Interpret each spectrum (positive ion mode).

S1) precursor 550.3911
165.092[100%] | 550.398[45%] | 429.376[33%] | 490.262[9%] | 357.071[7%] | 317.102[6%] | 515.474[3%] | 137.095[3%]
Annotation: Formula candidates: C35H52NO4+ 0.17. RT 270 s.

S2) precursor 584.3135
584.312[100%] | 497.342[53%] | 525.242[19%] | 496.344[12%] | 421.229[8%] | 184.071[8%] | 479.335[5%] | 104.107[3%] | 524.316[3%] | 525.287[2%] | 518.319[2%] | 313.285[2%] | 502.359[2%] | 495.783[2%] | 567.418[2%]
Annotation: Losses from the precursor: C3H9N to 525.242. Low-mass fragments fit 104.107 C5H14NO+. RT 89 s.

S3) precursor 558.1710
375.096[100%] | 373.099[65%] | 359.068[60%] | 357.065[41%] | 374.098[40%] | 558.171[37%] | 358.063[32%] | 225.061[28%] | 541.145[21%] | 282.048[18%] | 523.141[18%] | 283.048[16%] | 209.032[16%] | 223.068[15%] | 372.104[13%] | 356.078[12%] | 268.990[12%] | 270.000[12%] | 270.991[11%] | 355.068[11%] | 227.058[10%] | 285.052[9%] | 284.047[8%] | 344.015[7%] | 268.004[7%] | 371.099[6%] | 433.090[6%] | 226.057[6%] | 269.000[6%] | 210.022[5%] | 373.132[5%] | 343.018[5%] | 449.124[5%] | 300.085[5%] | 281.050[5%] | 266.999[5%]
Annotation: Formula candidates: C23H32N3O11S+ 0.14. Losses from the precursor: NH3 to 541.145. RT 183 s.

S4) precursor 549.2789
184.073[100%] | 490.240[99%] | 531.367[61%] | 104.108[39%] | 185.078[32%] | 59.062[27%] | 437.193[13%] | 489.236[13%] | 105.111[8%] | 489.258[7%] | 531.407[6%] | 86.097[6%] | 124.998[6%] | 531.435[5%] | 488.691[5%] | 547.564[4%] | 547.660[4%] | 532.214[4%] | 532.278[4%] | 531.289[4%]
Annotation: Low-mass fragments fit 104.108 C5H14NO+, 86.097 C5H12N+. RT 112 s.

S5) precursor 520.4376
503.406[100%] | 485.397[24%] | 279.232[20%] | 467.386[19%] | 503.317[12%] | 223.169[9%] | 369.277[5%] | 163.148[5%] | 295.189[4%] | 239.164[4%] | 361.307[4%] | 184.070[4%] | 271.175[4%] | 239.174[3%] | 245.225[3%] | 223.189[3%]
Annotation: Formula candidates: C32H58NO4+ 0.72. If C32H58NO4+: peaks explained: 503.406 C32H55O4+, 485.397 C32H53O3+, 279.232 C18H31O2+. RT 173 s.

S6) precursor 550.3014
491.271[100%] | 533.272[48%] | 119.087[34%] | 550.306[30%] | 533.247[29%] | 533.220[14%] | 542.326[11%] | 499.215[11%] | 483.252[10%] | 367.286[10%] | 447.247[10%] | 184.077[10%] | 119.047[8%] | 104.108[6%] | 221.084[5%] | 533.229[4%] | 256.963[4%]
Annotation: Low-mass fragments fit 119.087 C9H11+, 104.108 C5H14NO+. RT 76 s.

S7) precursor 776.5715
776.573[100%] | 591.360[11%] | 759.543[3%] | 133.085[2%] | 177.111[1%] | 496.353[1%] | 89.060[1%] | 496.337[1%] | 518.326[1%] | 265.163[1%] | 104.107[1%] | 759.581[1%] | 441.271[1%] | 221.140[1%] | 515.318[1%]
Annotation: Fragment formulas: 759.543 C38H79O14+, 591.360 C26H55O14+. Ion C38H82NO14+, likely [M+NH4]+ of C38H78O14; structure open. Likely class: Organooxygen compounds. RT 92 s.
Chance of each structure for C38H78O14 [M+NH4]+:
- 21% CCCCCCCCCCCCOCCOCCOCCOCCOCCOCCOCCOCCOCCOCCOCCOCCOCCO
- 79% none of these

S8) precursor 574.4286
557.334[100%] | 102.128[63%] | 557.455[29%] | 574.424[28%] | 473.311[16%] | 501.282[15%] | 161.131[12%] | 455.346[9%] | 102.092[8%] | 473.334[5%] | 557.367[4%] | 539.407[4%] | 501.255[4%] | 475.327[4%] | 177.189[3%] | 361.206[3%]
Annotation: Low-mass fragments fit 102.128 C6H16N+, 102.092 C5H12NO+. RT 282 s.

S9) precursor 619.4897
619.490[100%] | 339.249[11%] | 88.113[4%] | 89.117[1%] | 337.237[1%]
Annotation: Ion C36H68NaO6+, likely [M+Na]+ of C36H68O6; structure open. Another ion of the same compound would help confirm this. RT 171 s.

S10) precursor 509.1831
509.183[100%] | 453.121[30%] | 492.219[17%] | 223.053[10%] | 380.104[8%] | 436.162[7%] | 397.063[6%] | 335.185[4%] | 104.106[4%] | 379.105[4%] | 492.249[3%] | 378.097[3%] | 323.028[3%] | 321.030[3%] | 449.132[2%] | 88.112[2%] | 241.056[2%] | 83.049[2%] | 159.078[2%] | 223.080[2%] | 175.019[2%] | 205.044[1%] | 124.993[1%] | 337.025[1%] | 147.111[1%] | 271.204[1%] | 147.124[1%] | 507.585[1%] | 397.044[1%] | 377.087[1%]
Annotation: Losses from the precursor: C4H8 to 453.121. Low-mass fragments fit 104.106 C5H14NO+, 88.112 C5H14N+. RT 129 s.

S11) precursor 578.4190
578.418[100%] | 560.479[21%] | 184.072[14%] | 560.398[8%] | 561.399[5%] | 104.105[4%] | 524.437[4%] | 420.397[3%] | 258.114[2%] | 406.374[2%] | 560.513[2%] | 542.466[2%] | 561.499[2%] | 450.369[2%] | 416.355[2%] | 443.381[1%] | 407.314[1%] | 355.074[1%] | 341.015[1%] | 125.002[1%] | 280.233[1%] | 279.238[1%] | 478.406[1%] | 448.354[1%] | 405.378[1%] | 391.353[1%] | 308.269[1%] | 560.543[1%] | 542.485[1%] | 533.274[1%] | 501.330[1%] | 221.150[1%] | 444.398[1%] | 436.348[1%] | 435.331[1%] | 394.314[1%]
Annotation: Fragment formulas: 478.406 C26H57NO4P+, 450.369 C24H53NO4P+, 448.354 C24H51NO4P+, 416.355 C27H46NO2+. Tentative composition C30H61NO7P+. RT 204 s.

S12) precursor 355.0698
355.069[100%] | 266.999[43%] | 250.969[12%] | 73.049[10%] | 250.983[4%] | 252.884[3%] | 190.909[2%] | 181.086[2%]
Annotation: Likely siloxane background ion. RT 238 s.

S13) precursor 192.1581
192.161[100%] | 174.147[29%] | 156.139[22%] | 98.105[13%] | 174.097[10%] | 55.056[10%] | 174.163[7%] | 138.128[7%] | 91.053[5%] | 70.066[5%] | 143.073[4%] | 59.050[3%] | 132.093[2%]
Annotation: Losses from the precursor: H2O to 174.147. RT 29 s.

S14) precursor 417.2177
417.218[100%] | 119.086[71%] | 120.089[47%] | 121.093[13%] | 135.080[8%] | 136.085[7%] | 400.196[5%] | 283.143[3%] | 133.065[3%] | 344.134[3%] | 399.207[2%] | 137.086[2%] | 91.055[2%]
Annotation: Formula candidates: C26H29N2O3+ 0.68. If right, neutral C26H28N2O3, [M+H]+. If C26H29N2O3+: fragment formulas: 135.080 C9H11O+, 119.086 C9H11+. RT 49 s.

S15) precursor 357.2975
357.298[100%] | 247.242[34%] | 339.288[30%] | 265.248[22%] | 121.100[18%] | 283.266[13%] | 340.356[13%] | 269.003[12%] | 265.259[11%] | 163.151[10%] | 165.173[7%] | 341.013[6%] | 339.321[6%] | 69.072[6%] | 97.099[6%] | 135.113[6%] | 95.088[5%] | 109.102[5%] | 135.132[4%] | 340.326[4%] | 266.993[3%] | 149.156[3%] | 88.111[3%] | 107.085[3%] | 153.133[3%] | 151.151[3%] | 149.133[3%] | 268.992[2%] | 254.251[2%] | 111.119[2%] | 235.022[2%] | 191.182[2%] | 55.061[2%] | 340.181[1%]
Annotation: Fragments: 339.288 C21H39O3+, 247.242 C18H31+, 121.100 C9H13+, 109.102 C8H13+. Ion C21H41O4+, likely [M+H]+ of C21H40O4; structure open. RT 177 s.

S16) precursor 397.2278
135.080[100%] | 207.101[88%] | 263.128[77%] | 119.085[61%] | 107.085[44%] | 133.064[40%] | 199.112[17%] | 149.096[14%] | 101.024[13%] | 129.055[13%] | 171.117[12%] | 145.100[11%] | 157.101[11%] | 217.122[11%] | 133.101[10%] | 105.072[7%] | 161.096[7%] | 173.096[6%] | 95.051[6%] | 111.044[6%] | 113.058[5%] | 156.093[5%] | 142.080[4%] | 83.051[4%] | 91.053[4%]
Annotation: Low-mass fragments fit 171.117 C13H15+, 107.085 C8H11+, 101.024 C4H5O3+. RT 75 s.

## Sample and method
Study organism: Homo sapiens
Project: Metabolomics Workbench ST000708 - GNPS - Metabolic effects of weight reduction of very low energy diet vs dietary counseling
Keywords: Metabolomics Workbench, ST000708, MS analysis
Repository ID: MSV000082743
